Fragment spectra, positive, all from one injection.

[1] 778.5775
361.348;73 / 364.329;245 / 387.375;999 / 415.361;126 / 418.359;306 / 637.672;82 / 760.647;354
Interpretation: Tentative composition C45H81NO7P+. RT 22.0 min.

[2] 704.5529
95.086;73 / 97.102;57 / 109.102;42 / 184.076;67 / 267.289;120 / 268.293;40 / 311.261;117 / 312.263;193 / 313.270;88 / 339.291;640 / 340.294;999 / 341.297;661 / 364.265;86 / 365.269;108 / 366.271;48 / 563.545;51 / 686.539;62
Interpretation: By mass alone: 97.102 C7H13+, 95.086 C7H11+. RT 22.0 min.

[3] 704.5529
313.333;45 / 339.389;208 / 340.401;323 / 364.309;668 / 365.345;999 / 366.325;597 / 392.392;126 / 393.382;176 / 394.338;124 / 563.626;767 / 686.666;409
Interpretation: Tentative composition C39H77NO7P+. What was isolated is the M+2 isotope of that ion. RT 22.0 min.

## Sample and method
Organism or sample type: Homo sapiens
Mass spectrometer: LTQ Orbitrap Velos
Strain: HEK293T
Treatment: viral protein NSP5 plasmid
Time: 48 h
Material: cells
Study: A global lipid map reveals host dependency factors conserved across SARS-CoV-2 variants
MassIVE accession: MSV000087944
